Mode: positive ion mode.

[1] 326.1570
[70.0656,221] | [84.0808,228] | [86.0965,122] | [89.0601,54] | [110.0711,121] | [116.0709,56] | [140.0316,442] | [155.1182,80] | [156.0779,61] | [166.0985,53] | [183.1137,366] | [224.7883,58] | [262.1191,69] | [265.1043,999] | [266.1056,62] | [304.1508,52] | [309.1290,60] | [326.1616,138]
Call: Low-mass fragments fit 116.0709 C5H10NO2+, 110.0711 C5H8N3+, 89.0601 C4H9O2+, 86.0965 C5H12N+, 84.0808 C5H10N+, 70.0656 C4H8N+. Tentative formulas, best first: C14H25NNaO6+ (71% of fragment height). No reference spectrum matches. RT 2.3 min.

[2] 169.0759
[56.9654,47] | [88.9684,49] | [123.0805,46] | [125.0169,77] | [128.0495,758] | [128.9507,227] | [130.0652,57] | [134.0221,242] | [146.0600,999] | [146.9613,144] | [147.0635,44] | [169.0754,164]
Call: Reads as calcium adduct ion (CaC5H13N4+). RT 2.4 min.

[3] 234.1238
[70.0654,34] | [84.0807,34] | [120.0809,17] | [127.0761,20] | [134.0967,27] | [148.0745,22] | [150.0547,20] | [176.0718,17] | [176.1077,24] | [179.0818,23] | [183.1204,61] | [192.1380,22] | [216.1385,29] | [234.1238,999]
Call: Ion formula C12H16N3O2+; adduct and structure open. A better scan would help confirm this. RT 2.3 min.
Assigned peaks: 234.1238 = precursor | 179.0818 = C9H11N2O2+ (C3H5N lost) | 176.1077 = C11H14NO+ (CH2N2O lost) | 150.0547 = C8H8NO2+ (C4H8N2 lost) | 134.0967 = C9H12N+ | 127.0761 = C7H11O2+ | 120.0809 = C8H10N+ | 84.0807 = C5H10N+ | 70.0654 = C4H8N+

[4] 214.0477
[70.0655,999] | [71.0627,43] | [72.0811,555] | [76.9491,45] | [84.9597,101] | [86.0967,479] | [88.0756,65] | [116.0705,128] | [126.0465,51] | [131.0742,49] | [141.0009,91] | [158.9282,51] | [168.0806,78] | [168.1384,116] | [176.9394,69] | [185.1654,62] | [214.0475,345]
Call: Mass differences fit H3PO4 to 116.0705. Low-mass fragments fit 116.0705 C5H10NO2+, 88.0756 C4H10NO+, 72.0811 C4H10N+, 70.0655 C4H8N+. Tentative formulas, best first: C5H13NO6P+ (52% of fragment height). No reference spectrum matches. RT 2.3 min.

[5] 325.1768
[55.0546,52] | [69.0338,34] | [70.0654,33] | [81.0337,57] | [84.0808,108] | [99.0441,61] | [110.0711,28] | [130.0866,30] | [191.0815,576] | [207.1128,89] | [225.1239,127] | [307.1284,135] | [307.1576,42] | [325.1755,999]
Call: Ion formula probably C16H25N2O5+. A better scan would help confirm this. RT 2.4 min.
Assigned peaks: 325.1755 = precursor | 225.1239 = C11H17N2O3+ | 207.1128 = C11H15N2O2+ | 191.0815 = C10H11N2O2+ | 130.0866 = C6H12NO2+ | 99.0441 = C5H7O2+ | 84.0808 = C5H10N+ | 81.0337 = C5H5O+ | 70.0654 = C4H8N+ | 69.0338 = C4H5O+ | 55.0546 = C4H7+

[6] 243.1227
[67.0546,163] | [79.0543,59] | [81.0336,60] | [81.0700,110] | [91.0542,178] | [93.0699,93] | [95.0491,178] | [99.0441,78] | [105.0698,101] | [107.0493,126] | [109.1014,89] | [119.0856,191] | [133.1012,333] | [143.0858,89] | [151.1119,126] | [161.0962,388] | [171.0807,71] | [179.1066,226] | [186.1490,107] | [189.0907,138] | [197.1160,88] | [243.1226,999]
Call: Mass differences fit 3 H2O to 189.0907, CH2O2 + H2O to 179.1066, C6H10O5 to 81.0700. Low-mass fragments fit 151.1119 C10H15O+, 133.1012 C10H13+, 119.0856 C9H11+, 109.1014 C8H13+, 107.0493 C7H7O+, 105.0698 C8H9+, 99.0441 C5H7O2+, 95.0491 C6H7O+, 93.0699 C7H9+, 91.0542 C7H7+, 81.0700 C6H9+, 81.0336 C5H5O+, 79.0543 C6H7+, 67.0546 C5H7+. Formula: undetermined. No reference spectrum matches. RT 2.4 min.

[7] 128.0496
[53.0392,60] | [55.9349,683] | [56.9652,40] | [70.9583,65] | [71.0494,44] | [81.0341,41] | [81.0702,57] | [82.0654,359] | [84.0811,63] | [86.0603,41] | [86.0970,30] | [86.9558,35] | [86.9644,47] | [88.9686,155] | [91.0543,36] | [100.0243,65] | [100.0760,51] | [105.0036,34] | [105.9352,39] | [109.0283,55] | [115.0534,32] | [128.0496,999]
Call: Ion formula C9H6N+; adduct and structure open. Another ion of the same compound would help confirm this. RT 2.3 min.

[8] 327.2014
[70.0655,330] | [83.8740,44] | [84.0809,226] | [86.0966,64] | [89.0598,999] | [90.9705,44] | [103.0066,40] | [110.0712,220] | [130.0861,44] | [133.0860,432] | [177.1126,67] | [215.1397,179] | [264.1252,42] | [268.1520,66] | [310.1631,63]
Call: Low-mass fragments fit 133.0860 C6H13O3+, 110.0712 C5H8N3+, 89.0598 C4H9O2+, 86.0966 C5H12N+, 84.0809 C5H10N+, 70.0655 C4H8N+. Formula: undetermined. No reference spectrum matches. RT 2.3 min.

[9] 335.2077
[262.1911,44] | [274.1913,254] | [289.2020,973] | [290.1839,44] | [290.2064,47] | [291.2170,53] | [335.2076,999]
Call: Mass differences fit CH2O2 to 289.2020. Tentative formulas, best first: C17H27N4O3+ (88% of fragment height). If right, neutral C17H26N4O3, [M+H]+. If C17H27N4O3+: peaks explained: 291.2170 C16H27N4O+, 289.2020 C16H25N4O+, 274.1913 C16H24N3O+, 262.1911 C15H24N3O+. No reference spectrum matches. RT 2.3 min.

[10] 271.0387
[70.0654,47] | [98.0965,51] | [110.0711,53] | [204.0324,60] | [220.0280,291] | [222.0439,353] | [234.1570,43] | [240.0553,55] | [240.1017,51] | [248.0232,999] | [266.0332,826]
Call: Reads as metal adduct ion. RT 2.4 min.

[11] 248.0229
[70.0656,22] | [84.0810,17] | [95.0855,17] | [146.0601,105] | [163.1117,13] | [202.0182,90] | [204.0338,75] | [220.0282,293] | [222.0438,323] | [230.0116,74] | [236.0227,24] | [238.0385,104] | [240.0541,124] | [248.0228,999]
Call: Reads as calcium adduct ion (CaC10H10NO4+). RT 2.4 min.

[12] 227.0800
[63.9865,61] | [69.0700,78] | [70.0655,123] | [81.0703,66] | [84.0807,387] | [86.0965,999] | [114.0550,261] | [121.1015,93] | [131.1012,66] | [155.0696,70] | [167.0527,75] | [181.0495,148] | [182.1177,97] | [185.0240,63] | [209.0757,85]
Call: Low-mass fragments fit 86.0965 C5H12N+, 84.0807 C5H10N+, 81.0703 C6H9+, 70.0655 C4H8N+, 69.0700 C5H9+. Formula: undetermined. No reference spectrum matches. RT 2.4 min.

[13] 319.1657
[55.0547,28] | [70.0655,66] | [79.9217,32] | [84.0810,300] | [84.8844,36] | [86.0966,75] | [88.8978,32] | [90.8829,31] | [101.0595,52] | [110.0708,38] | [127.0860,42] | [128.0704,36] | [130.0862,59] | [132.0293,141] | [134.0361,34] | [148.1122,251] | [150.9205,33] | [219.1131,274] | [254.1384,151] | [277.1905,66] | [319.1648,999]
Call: Ion formula probably C17H23N2O4+. A better scan would help confirm this. RT 2.3 min.
Assigned peaks: 319.1648 = precursor | 254.1384 = C13H20NO4+ (C4H3N lost) | 219.1131 = C12H15N2O2+ | 148.1122 = C10H14N+ | 132.0293 = C4H6NO4+ | 130.0862 = C6H12NO2+ | 128.0704 = C6H10NO2+ | 127.0860 = C6H11N2O+ | 101.0595 = C5H9O2+ | 86.0966 = C5H12N+ | 84.0810 = C5H10N+ | 70.0655 = C4H8N+ | 55.0547 = C4H7+

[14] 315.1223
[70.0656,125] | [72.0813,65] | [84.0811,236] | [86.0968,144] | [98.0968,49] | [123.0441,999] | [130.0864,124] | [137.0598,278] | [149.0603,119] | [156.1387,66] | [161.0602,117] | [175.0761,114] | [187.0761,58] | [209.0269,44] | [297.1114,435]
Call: Mass differences fit H2O to 297.1114. Low-mass fragments fit 156.1387 C9H18NO+, 130.0864 C6H12NO2+, 123.0441 C7H7O2+, 86.0968 C5H12N+, 84.0811 C5H10N+, 72.0813 C4H10N+, 70.0656 C4H8N+. Formula: undetermined. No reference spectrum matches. RT 2.4 min.

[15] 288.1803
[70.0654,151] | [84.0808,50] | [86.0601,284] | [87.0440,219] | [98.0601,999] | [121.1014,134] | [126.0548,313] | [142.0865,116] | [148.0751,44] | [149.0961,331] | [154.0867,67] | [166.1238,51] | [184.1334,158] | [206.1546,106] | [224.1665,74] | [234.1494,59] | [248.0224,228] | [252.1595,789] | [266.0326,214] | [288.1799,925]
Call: C14H26NO5+; most likely C14H25NO5 as [M+H]+. No structure assigned. RT 2.4 min.
Assigned peaks: 288.1799 = precursor | 252.1595 = C14H22NO3+ (2 H2O lost) | 234.1494 = C14H20NO2+ (3 H2O lost) | 206.1546 = C13H20NO+ (CH6O4 lost) | 184.1334 = C10H18NO2+ | 154.0867 = C8H12NO2+ | 149.0961 = C10H13O+ | 148.0751 = C9H10NO+ | 142.0865 = C7H12NO2+ | 126.0548 = C6H8NO2+ | 121.1014 = C9H13+ | 98.0601 = C5H8NO+ | 87.0440 = C4H7O2+ | 86.0601 = C4H8NO+ | 84.0808 = C5H10N+ | 70.0654 = C4H8N+

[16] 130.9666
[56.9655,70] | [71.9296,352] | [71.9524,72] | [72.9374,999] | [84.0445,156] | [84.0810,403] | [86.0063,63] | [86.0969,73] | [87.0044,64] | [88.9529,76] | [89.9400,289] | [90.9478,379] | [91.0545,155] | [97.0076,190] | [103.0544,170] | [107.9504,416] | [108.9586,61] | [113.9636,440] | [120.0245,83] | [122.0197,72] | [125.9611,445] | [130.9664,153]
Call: Reads as inorganic or metal-containing ion. RT 2.3 min.

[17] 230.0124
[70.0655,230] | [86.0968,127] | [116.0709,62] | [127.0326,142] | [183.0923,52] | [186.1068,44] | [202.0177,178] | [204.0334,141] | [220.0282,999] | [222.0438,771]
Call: Mass differences fit CO to 202.0177. Formula: undetermined. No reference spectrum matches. RT 2.4 min.

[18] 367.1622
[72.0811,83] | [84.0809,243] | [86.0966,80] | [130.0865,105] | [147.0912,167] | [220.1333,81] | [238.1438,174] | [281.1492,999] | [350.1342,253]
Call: Ion formula probably C16H23N4O6+. A better scan would help confirm this. RT 2.3 min.
Assigned peaks: 350.1342 = C16H20N3O6+ (NH3 lost) | 281.1492 = C14H21N2O4+ (C2H2N2O2 lost) | 238.1438 = C13H20NO3+ | 220.1333 = C13H18NO2+ | 147.0912 = C9H11N2+ | 130.0865 = C6H12NO2+ | 86.0966 = C5H12N+ | 84.0809 = C5H10N+ | 72.0811 = C4H10N+

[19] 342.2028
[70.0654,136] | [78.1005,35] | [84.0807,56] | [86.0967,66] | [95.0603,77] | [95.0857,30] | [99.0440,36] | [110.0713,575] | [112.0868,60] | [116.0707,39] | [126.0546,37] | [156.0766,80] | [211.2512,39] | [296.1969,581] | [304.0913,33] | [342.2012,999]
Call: C16H28N3O5+; most likely C16H27N3O5 as [M+H]+. No structure assigned. Class: Carboxylic acids and derivatives. RT 2.3 min.
Assigned peaks: 342.2012 = precursor | 296.1969 = C15H26N3O3+ (CH2O2 lost) | 156.0766 = C6H10N3O2+ | 126.0546 = C6H8NO2+ | 116.0707 = C5H10NO2+ | 112.0868 = C5H10N3+ | 110.0713 = C5H8N3+ | 99.0440 = C5H7O2+ | 95.0857 = C7H11+ | 95.0603 = C5H7N2+ | 86.0967 = C5H12N+ | 84.0807 = C5H10N+ | 70.0654 = C4H8N+
Ranked candidates for C16H27N3O5 [M+H]+: 16% O=C(CC(O)CCCCCCCO)NC(Cc1cnc[nH]1)C(=O)O (in silico) | 84% other

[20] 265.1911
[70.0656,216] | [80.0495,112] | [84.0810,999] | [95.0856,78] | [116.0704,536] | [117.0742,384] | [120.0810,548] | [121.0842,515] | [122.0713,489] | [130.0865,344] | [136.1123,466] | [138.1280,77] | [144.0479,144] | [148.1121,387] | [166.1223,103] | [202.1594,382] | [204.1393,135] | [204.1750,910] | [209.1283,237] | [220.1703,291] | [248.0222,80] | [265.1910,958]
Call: Ion formula probably C15H25N2O2+. A better scan would help confirm this. RT 2.3 min.
Assigned peaks: 265.1910 = precursor | 220.1703 = C14H22NO+ (CH3NO lost) | 209.1283 = C11H17N2O2+ (C4H8 lost) | 204.1750 = C14H22N+ (CH3NO2 lost) | 202.1594 = C14H20N+ (CH5NO2 lost) | 166.1223 = C10H16NO+ (C5H9NO lost) | 148.1121 = C10H14N+ | 138.1280 = C9H16N+ | 136.1123 = C9H14N+ | 130.0865 = C6H12NO2+ | 120.0810 = C8H10N+ | 116.0704 = C5H10NO2+ | 95.0856 = C7H11+ | 84.0810 = C5H10N+ | 80.0495 = C5H6N+ | 70.0656 = C4H8N+

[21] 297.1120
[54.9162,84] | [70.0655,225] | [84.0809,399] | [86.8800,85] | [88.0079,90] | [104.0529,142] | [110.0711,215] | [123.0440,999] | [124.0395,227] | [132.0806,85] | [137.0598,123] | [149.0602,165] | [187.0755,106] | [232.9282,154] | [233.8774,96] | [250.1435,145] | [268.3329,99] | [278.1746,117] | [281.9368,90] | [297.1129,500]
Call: Low-mass fragments fit 132.0806 C9H10N+, 124.0395 C6H6NO2+, 123.0440 C7H7O2+, 110.0711 C5H8N3+, 84.0809 C5H10N+, 70.0655 C4H8N+. Formula: undetermined. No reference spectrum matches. RT 2.4 min.

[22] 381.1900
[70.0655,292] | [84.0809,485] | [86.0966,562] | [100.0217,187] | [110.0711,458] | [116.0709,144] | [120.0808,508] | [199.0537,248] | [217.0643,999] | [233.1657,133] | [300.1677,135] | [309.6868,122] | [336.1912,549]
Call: Low-mass fragments fit 120.0808 C8H10N+, 116.0709 C5H10NO2+, 110.0711 C5H8N3+, 86.0966 C5H12N+, 84.0809 C5H10N+, 70.0655 C4H8N+. Formula: undetermined. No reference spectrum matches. RT 2.3 min.

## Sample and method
Sample origin: Mus musculus
Acquired on: Q Exactive
Sample metadata: sleep: ad libitum; material: stool; time: post stress; extract: methanol-water (1:1); method: C18 reverse phase, positive mode, Q Exactive; treatment: BBS (control); strain: C57BL/6N; latitude and longitude as deposited: 42.06 N, 87.67 W
Data set: ONR Primary - Stool
